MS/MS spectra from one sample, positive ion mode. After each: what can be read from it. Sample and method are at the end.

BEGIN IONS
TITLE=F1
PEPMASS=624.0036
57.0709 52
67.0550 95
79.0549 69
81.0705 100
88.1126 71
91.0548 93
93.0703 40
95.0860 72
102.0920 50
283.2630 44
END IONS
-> Small ions: 102.0920 C5H12NO+, 95.0860 C7H11+, 93.0703 C7H9+, 91.0548 C7H7+, 88.1126 C5H14N+, 81.0705 C6H9+, 79.0549 C6H7+, 67.0550 C5H7+, 57.0709 C4H9+. Formula: undetermined. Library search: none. Eluted at 15.3 min. Energy setting: 40.

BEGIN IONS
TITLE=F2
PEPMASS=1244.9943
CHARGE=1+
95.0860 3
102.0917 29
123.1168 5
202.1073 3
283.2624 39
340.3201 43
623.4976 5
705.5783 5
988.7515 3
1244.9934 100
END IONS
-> Small ions: 123.1168 C9H15+, 95.0860 C7H11+. Formula: undetermined. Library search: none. Eluted at 15.3 min. Energy setting: 40.

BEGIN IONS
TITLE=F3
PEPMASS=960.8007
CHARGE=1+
67.0552 16 C5H7+
81.0705 19 C6H9+
88.1126 100
215.1852 18
517.1074 16
662.1809 19
END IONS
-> Best ion formula, uncertain: C62H106NO6+. Confidence 0.64. Eluted at 15.3 min. Energy setting: 40.

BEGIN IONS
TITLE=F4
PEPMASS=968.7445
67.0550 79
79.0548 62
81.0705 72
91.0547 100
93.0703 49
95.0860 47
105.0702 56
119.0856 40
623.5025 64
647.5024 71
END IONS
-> Small ions: 119.0856 C9H11+, 105.0702 C8H9+, 95.0860 C7H11+, 93.0703 C7H9+, 91.0547 C7H7+, 81.0705 C6H9+, 79.0548 C6H7+, 67.0550 C5H7+. Formula: undetermined. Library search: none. The spectrum may be mixed. Eluted at 15.2 min. Energy setting: 40.

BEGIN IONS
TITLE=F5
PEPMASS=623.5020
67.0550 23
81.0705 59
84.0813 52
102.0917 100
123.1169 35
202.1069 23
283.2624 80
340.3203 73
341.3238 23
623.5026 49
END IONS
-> Small ions: 123.1169 C9H15+, 84.0813 C5H10N+, 81.0705 C6H9+, 67.0550 C5H7+. Formula: undetermined. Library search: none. Eluted at 15.3 min. Energy setting: 40.

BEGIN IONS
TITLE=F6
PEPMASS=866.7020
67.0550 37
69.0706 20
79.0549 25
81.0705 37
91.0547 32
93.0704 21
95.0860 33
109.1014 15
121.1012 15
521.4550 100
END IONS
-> Small ions: 121.1012 C9H13+, 109.1014 C8H13+, 95.0860 C7H11+, 93.0704 C7H9+, 91.0547 C7H7+, 81.0705 C6H9+, 79.0549 C6H7+, 69.0706 C5H9+, 67.0550 C5H7+. Formula: undetermined. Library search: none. The spectrum may be mixed. Eluted at 15.2 min. Energy setting: 40.

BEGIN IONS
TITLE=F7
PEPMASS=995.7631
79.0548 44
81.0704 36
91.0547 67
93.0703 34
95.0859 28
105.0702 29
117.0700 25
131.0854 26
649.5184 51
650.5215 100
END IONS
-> Small ions: 131.0854 C10H11+, 117.0700 C9H9+, 105.0702 C8H9+, 95.0859 C7H11+, 93.0703 C7H9+, 91.0547 C7H7+, 81.0704 C6H9+, 79.0548 C6H7+. Formula: undetermined. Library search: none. The spectrum may be mixed. Eluted at 15.4 min. Energy setting: 40.

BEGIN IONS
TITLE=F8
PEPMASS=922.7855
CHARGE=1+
67.0549 86 C5H7+
74.0970 79
81.0705 100 C6H9+
82.0738 46
88.1126 68
93.0703 44 C7H9+
95.0860 77 C7H11+
575.4931 55 C36H65NO4+•
576.4979 73 C36H66NO4+
577.4973 53 C40H65O2+
END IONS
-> Best ion formula, uncertain: C59H104NO6+. Confidence 0.77. Eluted at 15.3 min. Energy setting: 40.

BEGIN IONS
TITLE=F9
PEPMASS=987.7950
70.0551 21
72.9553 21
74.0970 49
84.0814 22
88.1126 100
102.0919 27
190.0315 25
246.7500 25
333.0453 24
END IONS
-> Small ions: 102.0919 C5H12NO+, 88.1126 C5H14N+, 84.0814 C5H10N+, 74.0970 C4H12N+. Formula: undetermined. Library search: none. The spectrum may be mixed. Eluted at 15.3 min. Energy setting: 40.

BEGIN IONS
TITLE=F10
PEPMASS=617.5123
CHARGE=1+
55.0551 23 C4H7+
67.0550 45 C5H7+
69.0706 29 C5H9+
79.0549 25 C6H7+
81.0705 53 C6H9+
93.0703 34 C7H9+
95.0859 46 C7H11+
107.0857 19 C8H11+
109.1014 19 C8H13+
617.5132 100 C39H69O5+ (precursor)
END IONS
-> Best ion formula, uncertain: C39H69O5+. Confidence 0.70. Eluted at 15.2 min. Energy setting: 40.

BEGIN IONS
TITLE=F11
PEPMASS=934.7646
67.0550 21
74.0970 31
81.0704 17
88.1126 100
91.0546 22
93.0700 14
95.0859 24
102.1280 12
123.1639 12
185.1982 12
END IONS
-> Best ion formula, uncertain: C60H102NO6+. The selected precursor is its M+2 isotope peak. Confidence 0.52. The spectrum may be mixed. Eluted at 15.3 min. Energy setting: 40.

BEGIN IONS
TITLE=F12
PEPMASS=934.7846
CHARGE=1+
79.0549 28 C6H7+
81.0703 49 C6H9+
88.1124 100
95.0858 58 C7H11+
105.0701 34 C8H9+
143.0854 31 C11H11+
179.0700 39 C10H11O3+
179.1427 49 C12H19O+
289.1792 53 C18H25O3+
317.1743 89 C19H25O4+
END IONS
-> Best ion formula, uncertain: C60H104NO6+. Class: Glycerolipids. Confidence 0.76. Eluted at 15.3 min. Energy setting: 40.

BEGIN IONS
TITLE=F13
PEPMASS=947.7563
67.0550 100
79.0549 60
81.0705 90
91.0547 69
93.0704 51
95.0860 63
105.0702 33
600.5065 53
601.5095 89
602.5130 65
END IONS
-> Small ions: 105.0702 C8H9+, 95.0860 C7H11+, 93.0704 C7H9+, 91.0547 C7H7+, 81.0705 C6H9+, 79.0549 C6H7+, 67.0550 C5H7+. Formula: undetermined. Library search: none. The spectrum may be mixed. Eluted at 15.4 min. Energy setting: 40.

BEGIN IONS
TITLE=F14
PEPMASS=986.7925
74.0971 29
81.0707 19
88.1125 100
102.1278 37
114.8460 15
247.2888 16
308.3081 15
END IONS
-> Small ions: 102.1278 C6H16N+, 88.1125 C5H14N+, 81.0707 C6H9+, 74.0971 C4H12N+. Formula: undetermined. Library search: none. The spectrum may be mixed. Eluted at 15.3 min. Energy setting: 40.

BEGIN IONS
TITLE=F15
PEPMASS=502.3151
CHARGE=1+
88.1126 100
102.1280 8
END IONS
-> Best ion formula, uncertain: C29H44NO6+. This spectrum alone may not be enough to confirm it. Confidence 0.68. Eluted at 15.3 min. Energy setting: 40.

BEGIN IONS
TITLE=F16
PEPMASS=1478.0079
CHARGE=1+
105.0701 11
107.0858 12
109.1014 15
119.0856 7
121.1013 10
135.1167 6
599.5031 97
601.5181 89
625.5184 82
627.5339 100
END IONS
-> Composition C83H147O17P2+; not identified further. Much of the strong signal is not assigned to this ion. Eluted at 15.4 min. Energy setting: 40.

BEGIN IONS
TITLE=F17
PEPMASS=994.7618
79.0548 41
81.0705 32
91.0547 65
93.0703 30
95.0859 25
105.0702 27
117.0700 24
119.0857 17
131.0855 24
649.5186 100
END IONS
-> Small ions: 131.0855 C10H11+, 119.0857 C9H11+, 117.0700 C9H9+, 105.0702 C8H9+, 95.0859 C7H11+, 93.0703 C7H9+, 91.0547 C7H7+, 81.0705 C6H9+, 79.0548 C6H7+. Formula: undetermined. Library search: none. The spectrum may be mixed. Eluted at 15.4 min. Energy setting: 40.

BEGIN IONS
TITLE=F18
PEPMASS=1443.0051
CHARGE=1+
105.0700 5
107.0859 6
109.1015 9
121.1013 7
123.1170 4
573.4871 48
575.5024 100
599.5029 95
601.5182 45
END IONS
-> Best ion formula, uncertain: C79H146NO17P2+. Much of the strong signal is not assigned to this ion. Eluted at 15.2 min. Energy setting: 40.

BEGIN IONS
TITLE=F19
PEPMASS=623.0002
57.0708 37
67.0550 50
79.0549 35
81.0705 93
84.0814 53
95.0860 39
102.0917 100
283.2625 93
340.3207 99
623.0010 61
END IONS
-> Small ions: 95.0860 C7H11+, 84.0814 C5H10N+, 81.0705 C6H9+, 79.0549 C6H7+, 67.0550 C5H7+, 57.0708 C4H9+. Formula: undetermined. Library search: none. Eluted at 15.3 min. Energy setting: 40.

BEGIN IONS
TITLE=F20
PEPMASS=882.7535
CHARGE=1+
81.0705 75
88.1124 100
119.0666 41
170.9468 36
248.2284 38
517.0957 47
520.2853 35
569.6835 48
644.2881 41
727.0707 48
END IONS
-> Best ion formula, uncertain: C56H100NO6+. Much of the strong signal is not assigned to this ion. Eluted at 15.2 min. Energy setting: 40.

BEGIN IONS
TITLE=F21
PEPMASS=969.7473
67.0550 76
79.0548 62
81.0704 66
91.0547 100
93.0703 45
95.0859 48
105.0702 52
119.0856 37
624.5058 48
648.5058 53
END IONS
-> Small ions: 119.0856 C9H11+, 105.0702 C8H9+, 95.0859 C7H11+, 93.0703 C7H9+, 91.0547 C7H7+, 81.0704 C6H9+, 79.0548 C6H7+, 67.0550 C5H7+. Formula: undetermined. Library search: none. The spectrum may be mixed. Eluted at 15.2 min. Energy setting: 40.

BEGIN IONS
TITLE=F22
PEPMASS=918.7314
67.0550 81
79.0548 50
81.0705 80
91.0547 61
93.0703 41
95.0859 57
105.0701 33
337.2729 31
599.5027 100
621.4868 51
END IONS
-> Small ions: 105.0701 C8H9+, 95.0859 C7H11+, 93.0703 C7H9+, 91.0547 C7H7+, 81.0705 C6H9+, 79.0548 C6H7+, 67.0550 C5H7+. Formula: undetermined. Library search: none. The spectrum may be mixed. Eluted at 15.2 min. Energy setting: 40.

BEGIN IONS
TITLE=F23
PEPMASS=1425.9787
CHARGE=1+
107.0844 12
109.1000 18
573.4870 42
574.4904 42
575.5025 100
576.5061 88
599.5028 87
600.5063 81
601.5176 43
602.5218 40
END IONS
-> Best ion formula, uncertain: C79H143O17P2+. Much of the strong signal is not assigned to this ion. Eluted at 15.2 min. Energy setting: 40.

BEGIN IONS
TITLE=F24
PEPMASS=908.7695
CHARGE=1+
67.0549 26 C5H7+
81.0704 37 C6H9+
88.1125 100
91.0892 18
95.0857 41 C7H11+
102.1286 24
244.7440 21
273.3073 21
503.1813 20
END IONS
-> Best ion formula, uncertain: C58H102NO6+. Confidence 0.90. Eluted at 15.3 min. Energy setting: 40.

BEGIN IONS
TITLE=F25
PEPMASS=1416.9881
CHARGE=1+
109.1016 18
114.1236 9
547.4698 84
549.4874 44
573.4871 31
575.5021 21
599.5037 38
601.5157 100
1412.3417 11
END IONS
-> Best ion formula, uncertain: C77H144NO17P2+. Much of the strong signal is not assigned to this ion. Eluted at 15.2 min. Energy setting: 40.

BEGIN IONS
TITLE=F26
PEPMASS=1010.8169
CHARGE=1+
74.0971 63
88.1125 100
111.9923 42
163.0605 46 C6H11O5+
620.6070 46
694.5434 59 C44H72NO5+
742.8083 69
END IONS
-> Best ion formula, uncertain: C66H108NO6+. This scan alone may not settle the call. Confidence 0.75. Eluted at 15.3 min. Energy setting: 40.

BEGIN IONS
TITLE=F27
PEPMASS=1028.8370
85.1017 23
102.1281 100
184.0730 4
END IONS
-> Small ions: 102.1281 C6H16N+, 85.1017 C6H13+. Formula: undetermined. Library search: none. The spectrum may be mixed. Eluted at 15.4 min. Energy setting: 40.

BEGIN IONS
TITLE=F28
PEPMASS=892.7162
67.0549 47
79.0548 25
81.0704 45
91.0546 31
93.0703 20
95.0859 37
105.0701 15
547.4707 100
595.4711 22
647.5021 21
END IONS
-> Small ions: 105.0701 C8H9+, 95.0859 C7H11+, 93.0703 C7H9+, 91.0546 C7H7+, 81.0704 C6H9+, 79.0548 C6H7+, 67.0549 C5H7+. Formula: undetermined. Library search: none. The spectrum may be mixed. Eluted at 15.3 min. Energy setting: 40.

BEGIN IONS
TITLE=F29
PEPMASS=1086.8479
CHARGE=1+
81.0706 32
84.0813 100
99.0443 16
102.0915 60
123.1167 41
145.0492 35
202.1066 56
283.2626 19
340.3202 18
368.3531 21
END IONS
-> Small ions: 123.1167 C9H15+, 84.0813 C5H10N+, 81.0706 C6H9+. Formula: undetermined. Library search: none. Eluted at 15.3 min. Energy setting: 40.

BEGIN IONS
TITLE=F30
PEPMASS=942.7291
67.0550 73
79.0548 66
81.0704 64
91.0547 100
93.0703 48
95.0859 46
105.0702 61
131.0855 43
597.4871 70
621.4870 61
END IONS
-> Small ions: 131.0855 C10H11+, 105.0702 C8H9+, 95.0859 C7H11+, 93.0703 C7H9+, 91.0547 C7H7+, 81.0704 C6H9+, 79.0548 C6H7+, 67.0550 C5H7+. Formula: undetermined. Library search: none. The spectrum may be mixed. Eluted at 15.2 min. Energy setting: 40.

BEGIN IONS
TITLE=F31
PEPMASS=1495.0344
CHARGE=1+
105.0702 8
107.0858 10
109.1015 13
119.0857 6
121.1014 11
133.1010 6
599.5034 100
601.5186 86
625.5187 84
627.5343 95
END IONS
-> Best ion formula, uncertain: C83H150NO17P2+. Much of the strong signal is not assigned to this ion. Eluted at 15.3 min. Energy setting: 40.

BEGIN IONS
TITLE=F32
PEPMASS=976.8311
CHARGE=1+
74.0971 8
85.1017 25 C6H13+
88.1126 4
102.1281 100
END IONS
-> Best ion formula, uncertain: C63H110NO6+. Confidence 0.83. Eluted at 15.3 min. Energy setting: 40.

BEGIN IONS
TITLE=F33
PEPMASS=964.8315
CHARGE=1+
88.1126 100 C5H14N+
102.0918 5 C5H12NO+
964.8250 7 C62H110NO6+ (precursor)
END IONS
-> Best ion formula, uncertain: C62H110NO6+. This scan alone may not settle the call. Confidence 0.85. Eluted at 15.3 min. Energy setting: 40.

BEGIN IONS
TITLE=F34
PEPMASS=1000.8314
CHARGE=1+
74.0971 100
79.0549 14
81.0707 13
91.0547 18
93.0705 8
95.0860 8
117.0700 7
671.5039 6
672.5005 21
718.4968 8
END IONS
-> Small ions: 117.0700 C9H9+, 95.0860 C7H11+, 93.0705 C7H9+, 91.0547 C7H7+, 81.0707 C6H9+, 79.0549 C6H7+, 74.0971 C4H12N+. Formula: undetermined. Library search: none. The spectrum may be mixed. Eluted at 15.4 min. Energy setting: 40.

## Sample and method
Species: Mus musculus
Mass spectrometer: Thermo Q Exactive Plus Orbitrap
Material: heart
Genotype: Fgf21 floxed control (wild type)
Method: positive ion mode, reversed phase C18
Treatment: transverse aortic constriction
Time: 3 days post-surgery
Run details: timepoint: 3 Days
Title: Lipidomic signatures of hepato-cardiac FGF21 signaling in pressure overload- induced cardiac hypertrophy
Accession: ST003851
